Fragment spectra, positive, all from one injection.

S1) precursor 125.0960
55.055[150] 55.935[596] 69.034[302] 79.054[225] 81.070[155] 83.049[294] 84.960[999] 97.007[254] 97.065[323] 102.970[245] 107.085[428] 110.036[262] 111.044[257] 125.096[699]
Precursor loses H2O to 107.085, C2H4 to 97.065, C3H6 to 83.049, C4H8 to 69.034. Composition C8H13O+; not identified further. Retention 48 s.

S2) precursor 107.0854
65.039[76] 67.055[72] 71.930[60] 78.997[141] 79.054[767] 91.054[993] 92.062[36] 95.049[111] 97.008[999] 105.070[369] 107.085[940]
Precursor loses C2H4 to 79.054. Composition C8H11+; not identified further. Retention 48 s.
Chance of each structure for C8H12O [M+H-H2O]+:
  2,5-dimethylcyclohexa-2,4-dien-1-ol, CC1=CC=C(C)C(O)C1 7%
  1,5-dimethylcyclohexa-2,4-dien-1-ol, CC1=CC=CC(C)(O)C1 6%
  1,4-dimethylcyclohexa-2,4-dien-1-ol, CC1=CCC(C)(O)C=C1 5%
  other 82%

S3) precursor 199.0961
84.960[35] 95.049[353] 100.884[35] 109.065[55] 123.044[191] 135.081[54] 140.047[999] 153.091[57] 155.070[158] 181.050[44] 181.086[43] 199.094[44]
Likely formula C10H14O4 ([M+H]+, ion C10H15O4+). This scan alone may not settle the call. Retention 51 s.

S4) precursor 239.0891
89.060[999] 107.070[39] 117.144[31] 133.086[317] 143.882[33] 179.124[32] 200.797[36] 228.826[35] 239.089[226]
Fragments with one fitting formula: 133.086 C6H13O3+, 89.060 C4H9O2+. Commonly read as 133.086 (polyethylene glycol unit), 89.060 (polyethylene glycol unit), though other structures fit. Tentative formulas, best first: C10H16NaO5+ (score 0.11, explains 62%). Retention 52 s.

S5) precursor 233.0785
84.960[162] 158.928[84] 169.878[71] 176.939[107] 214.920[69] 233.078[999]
Reads as inorganic or metal-containing ion. This scan alone may not settle the call. Retention 53 s.

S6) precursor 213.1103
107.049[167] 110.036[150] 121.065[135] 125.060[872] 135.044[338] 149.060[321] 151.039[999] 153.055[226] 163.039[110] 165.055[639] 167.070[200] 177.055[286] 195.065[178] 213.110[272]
Fragments with one fitting formula: 167.070 C9H11O3+, 153.055 C8H9O3+, 125.060 C7H9O2+, 107.049 C7H7O+. Retention 53 s.

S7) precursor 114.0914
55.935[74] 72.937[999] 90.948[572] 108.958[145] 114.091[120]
Best ion formula, uncertain: C6H12NO+. Some main peaks are unassigned, so the spectrum may be mixed. Retention 54 s.

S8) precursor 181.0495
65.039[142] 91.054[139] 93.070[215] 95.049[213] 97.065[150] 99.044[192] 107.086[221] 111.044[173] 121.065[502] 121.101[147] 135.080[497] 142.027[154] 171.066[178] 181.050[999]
Precursor loses C3H2O3 to 95.049. Fragment formulas: 99.044 C5H7O2+, 95.049 C6H7O+, 93.070 C7H9+. Likely formula C9H8O4 ([M+H]+, ion C9H9O4+). Retention 56 s.
Chance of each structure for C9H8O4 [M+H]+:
  4-acetoxybenzoic acid, CC(=O)Oc1ccc(C(=O)O)cc1 13%
  Aspirin, CC(=O)Oc1ccccc1C(=O)O 4%
  other 83%

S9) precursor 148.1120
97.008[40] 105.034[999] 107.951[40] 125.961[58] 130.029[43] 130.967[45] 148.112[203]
Best ion formula, uncertain: C10H14N+. Another ion of the same compound would help confirm this. Some main peaks are unassigned, so the spectrum may be mixed. Retention 63 s.

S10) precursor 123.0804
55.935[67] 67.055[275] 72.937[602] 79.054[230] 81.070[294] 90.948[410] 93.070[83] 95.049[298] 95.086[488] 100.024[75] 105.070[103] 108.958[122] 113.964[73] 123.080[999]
Precursor loses H2O to 105.070, CO to 95.086, C2H4 to 95.049, C2H2O to 81.070. Assigned ions: 95.086 C7H11+, 95.049 C6H7O+, 81.070 C6H9+. Composition C8H11O+; not identified further. Retention 63 s.

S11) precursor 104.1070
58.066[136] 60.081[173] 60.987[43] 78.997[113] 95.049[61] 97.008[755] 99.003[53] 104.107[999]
Precursor loses C2H6O to 58.066. Fragments: 60.081 C3H10N+, 58.066 C3H8N+. Composition C5H14NO+; not identified further. Retention 63 s.

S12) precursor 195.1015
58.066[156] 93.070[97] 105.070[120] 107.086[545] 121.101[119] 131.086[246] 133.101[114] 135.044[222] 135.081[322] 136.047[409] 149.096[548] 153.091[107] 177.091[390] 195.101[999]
Precursor loses H2O to 177.091, CH2O2 to 149.096, C2H4O2 to 135.081, CH2O2 + H2O to 131.086. Fragments: 177.091 C11H13O2+, 149.096 C10H13O+, 135.081 C9H11O+, 135.044 C8H7O2+, 131.086 C10H11+, 107.086 C8H11+. Likely formula C11H14O3 ([M+H]+, ion C11H15O3+). Retention 64 s.
Chance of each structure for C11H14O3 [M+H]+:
  Galiellalactone, CC1C=C2C(=O)OC3CCC(C1)C23O 19%
  Dehydrololiolide, (R)-, CC1(C)CC(=O)CC2(C)OC(=O)C=C12 6%
  4a,5-dimethyl-4,5,6,7-tetrahydroisochromene-1,3-dione, CC1CCC=C2C(=O)OC(=O)CC21C 4%
  8-methyl-2-oxatricyclo[6.3.0.01,5]undecane-3,9-dione, CC12CCC3CC(=O)OC31CCC2=O 3%
  other 68%

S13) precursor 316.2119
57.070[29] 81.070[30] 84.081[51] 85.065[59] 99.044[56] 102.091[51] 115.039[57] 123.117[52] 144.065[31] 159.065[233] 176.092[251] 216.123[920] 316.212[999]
[M+H]+ of C16H29NO5; best candidate, uncertain: COC(=O)CCC(=O)OCCN1C(C)(C)CC(O)CC1(C)C. Retention 65 s.
Chance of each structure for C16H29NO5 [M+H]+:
  COC(=O)CCC(=O)OCCN1C(C)(C)CC(O)CC1(C)C 66%
  C=C(CC(=O)OC)OOCCN1C(C)(C)CC(O)CC1(C)C 6%
  COC(=O)CCC(=O)OCCN1C(C)(C)CCC(O)C1(C)C 3%
  other 25%

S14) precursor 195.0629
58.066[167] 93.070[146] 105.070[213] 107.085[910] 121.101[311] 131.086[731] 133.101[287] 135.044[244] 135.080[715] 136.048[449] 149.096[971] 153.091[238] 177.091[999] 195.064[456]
Best ion formula, uncertain: C8H12NaO4+. Retention 66 s.

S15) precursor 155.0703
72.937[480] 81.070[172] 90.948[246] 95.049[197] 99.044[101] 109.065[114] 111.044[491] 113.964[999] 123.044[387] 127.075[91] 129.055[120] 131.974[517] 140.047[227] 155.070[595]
Precursor loses CH4O to 123.044, CH2O2 to 109.065, C2H4O2 to 95.049, C2H2O3 to 81.070. Assigned ions: 123.044 C7H7O2+, 111.044 C6H7O2+, 95.049 C6H7O+, 81.070 C6H9+. Likely formula C8H10O3 ([M+H]+, ion C8H11O3+). Retention 69 s.

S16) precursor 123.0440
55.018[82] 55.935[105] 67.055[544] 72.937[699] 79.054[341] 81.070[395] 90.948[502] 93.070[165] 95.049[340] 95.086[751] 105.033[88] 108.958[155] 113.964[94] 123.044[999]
Precursor loses H2O to 105.033, CO to 95.049, CO2 to 79.054. Assigned ions: 95.049 C6H7O+, 79.054 C6H7+, 67.055 C5H7+. Composition C7H7O2+; not identified further. May be an in-source fragment. Retention 70 s.

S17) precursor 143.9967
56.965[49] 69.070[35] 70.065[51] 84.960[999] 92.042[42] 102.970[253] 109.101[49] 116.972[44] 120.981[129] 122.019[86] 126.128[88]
Reads as inorganic or metal-containing ion. Retention 77 s.

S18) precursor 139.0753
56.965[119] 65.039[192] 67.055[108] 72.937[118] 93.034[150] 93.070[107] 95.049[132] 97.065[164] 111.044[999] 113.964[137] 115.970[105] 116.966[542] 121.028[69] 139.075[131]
Precursor loses C2H4 to 111.044, C2H2O to 97.065, CH2O2 to 93.070, C2H6O to 93.034. Likely formula C8H10O2 ([M+H]+, ion C8H11O2+). Retention 79 s.

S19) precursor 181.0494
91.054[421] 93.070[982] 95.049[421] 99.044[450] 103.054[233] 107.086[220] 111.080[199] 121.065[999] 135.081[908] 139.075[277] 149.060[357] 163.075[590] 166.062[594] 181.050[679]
Precursor loses C3H2O3 to 95.049. [M+H-H2O]+ of C9H10O5; probably Syringic acid, COc1cc(C(=O)O)cc(OC)c1O or a near isomer. Retention 80 s.
Chance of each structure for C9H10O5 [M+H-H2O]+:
  Syringic acid, COc1cc(C(=O)O)cc(OC)c1O 49%
  3-Hydroxy-4,5-dimethoxybenzoic acid, COc1cc(C(=O)O)cc(O)c1OC 4%
  other 47%

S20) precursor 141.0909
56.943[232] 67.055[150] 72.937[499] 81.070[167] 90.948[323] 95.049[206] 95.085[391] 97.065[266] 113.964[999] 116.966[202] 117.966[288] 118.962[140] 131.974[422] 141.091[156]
Precursor loses CH2O2 to 95.085, C2H6O to 95.049, C2H4O2 to 81.070. Likely formula C8H12O2 ([M+H]+, ion C8H13O2+). Some main peaks are unassigned, so the spectrum may be mixed. Retention 81 s.

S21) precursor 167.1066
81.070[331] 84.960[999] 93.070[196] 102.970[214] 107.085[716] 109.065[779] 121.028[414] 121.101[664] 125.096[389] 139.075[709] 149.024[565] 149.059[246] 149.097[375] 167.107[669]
Precursor loses C2H4 to 139.075, C2H2O to 125.096, CH2O2 to 121.101, C2H4O2 to 107.085. Likely formula C10H14O2 ([M+H]+, ion C10H15O2+). Retention 84 s.

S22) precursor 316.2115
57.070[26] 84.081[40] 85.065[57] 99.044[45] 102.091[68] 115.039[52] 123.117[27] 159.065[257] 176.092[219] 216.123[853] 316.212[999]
Fragment formulas: 216.123 C10H18NO4+, 159.065 C7H11O4+. [M+H]+ of C16H29NO5; best candidate, uncertain: COC(=O)CCC(=O)OCCN1C(C)(C)CC(O)CC1(C)C. Retention 87 s.
Chance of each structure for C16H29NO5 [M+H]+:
  COC(=O)CCC(=O)OCCN1C(C)(C)CC(O)CC1(C)C 66%
  C=C(CC(=O)OC)OOCCN1C(C)(C)CC(O)CC1(C)C 6%
  COC(=O)CCC(=O)OCCN1C(C)(C)CCC(O)C1(C)C 3%
  other 25%

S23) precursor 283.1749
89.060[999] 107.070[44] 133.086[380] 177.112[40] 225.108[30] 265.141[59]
[M+H]+ of C12H26O7, probably Hexaethylene glycol, OCCOCCOCCOCCOCCOCCO. Likely class: Organooxygen compounds. Retention 87 s.
Chance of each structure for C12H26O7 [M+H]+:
  Hexaethylene glycol, OCCOCCOCCOCCOCCOCCO 82%
  other 18%

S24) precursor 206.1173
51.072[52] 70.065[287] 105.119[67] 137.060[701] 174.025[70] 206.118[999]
Likely formula C12H15NO2 ([M+H]+, ion C12H16NO2+). Retention 90 s.
Chance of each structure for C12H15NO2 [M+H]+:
  1-(2-pyrrolidin-3-yloxyphenyl)ethanone, CC(=O)c1ccccc1OC1CCNC1 25%
  other 75%

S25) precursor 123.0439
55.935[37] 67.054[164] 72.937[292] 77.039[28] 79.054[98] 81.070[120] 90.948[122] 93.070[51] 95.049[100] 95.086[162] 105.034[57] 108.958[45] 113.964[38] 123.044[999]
Precursor loses H2O to 105.034, CO to 95.049, CO2 to 79.054. Likely formula C7H6O2 ([M+H]+, ion C7H7O2+). Retention 93 s.

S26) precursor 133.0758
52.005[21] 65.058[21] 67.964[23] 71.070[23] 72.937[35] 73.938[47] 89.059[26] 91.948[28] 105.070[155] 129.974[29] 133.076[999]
Best ion formula, uncertain: C8H9N2+. Retention 94 s.

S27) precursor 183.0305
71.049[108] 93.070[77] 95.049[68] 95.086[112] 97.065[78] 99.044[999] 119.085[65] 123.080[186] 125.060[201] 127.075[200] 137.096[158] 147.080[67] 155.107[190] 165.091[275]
Fragments with one fitting formula: 95.049 C6H7O+, 71.049 C4H7O+. Retention 94 s.

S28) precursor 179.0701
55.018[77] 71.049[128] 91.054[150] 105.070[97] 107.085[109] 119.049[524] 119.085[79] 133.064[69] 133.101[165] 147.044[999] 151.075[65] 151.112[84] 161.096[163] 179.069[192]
Precursor loses CH4O to 147.044, C2H4O2 to 119.049. Assigned ions: 147.044 C9H7O2+, 119.049 C8H7O+. [M+H]+ of C10H10O3; a weak lead is Methyl 4-hydroxycinnamate, COC(=O)C=Cc1ccc(O)cc1 or something close to it. Retention 97 s.
Chance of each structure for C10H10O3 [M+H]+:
  Methyl 4-hydroxycinnamate, COC(=O)C=Cc1ccc(O)cc1 38%
  Coniferyl aldehyde, COc1cc(C=CC=O)ccc1O 7%
  other 55%

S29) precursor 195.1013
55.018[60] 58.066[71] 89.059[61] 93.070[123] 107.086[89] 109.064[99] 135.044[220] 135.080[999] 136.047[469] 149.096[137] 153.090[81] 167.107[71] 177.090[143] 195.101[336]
Precursor loses H2O to 177.090, CH2O2 to 149.096, C2H4O2 to 135.080. Likely formula C11H14O3 ([M+H]+, ion C11H15O3+). This scan alone may not settle the call. Retention 99 s.

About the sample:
Source given for the study: environmental samples
Acquired on: Q Exactive
Study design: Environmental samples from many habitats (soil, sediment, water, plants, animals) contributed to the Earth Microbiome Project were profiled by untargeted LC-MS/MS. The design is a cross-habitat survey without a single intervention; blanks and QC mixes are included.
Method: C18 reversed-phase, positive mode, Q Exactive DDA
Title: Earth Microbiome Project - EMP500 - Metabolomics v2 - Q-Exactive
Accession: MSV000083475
